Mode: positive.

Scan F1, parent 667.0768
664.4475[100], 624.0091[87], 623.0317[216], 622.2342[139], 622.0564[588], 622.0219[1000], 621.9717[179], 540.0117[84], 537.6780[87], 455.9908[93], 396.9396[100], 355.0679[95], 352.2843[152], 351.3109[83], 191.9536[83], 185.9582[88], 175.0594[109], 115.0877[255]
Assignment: Precursor loses CH3NO to 622.0564, C2H7N to 622.0219. Fragments with one fitting formula: 115.0877 C5H11N2O+. Elutes at 8.2 min.

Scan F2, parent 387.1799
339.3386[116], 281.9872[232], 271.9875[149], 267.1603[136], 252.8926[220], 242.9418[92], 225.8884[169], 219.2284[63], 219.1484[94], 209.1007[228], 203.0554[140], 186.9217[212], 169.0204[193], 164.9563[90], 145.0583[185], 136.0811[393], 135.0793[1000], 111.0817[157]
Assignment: Tentative composition C22H27O6+. Some main peaks are unassigned, so the spectrum may be mixed. Elutes at 4.4 min.

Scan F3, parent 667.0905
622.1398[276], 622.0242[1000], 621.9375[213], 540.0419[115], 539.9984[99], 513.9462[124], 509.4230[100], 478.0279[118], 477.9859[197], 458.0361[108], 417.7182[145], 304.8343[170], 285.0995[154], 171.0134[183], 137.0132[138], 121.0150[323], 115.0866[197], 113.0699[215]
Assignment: Candidate ion formulas, none certain: C19H25N8O15P2+ 0.21. Fragments with one fitting formula: 115.0866 C5H11N2O+. Elutes at 8.1 min.

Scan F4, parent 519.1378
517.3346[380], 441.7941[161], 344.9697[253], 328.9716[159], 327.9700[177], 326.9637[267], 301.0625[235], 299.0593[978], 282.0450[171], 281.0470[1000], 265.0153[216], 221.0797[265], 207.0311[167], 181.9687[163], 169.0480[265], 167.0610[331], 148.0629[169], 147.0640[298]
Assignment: Reads as siloxane background ion. This scan alone may not settle the call. Elutes at 9.7 min.

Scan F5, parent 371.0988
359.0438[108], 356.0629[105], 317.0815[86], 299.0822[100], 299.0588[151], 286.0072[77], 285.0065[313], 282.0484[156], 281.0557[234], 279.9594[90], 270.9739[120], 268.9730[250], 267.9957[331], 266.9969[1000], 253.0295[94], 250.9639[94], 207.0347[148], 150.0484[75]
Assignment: Reads as siloxane background ion. This scan alone may not settle the call. Elutes at 7.7 min.

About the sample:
Instrument: maXis
Sample: method: reverse phase C18, ESI positive, maXis Q-TOF; run type: blank
Title: IIN - Fungus-growing T. septentrionalis Gardens Extracts LC-MS/MS
Accession: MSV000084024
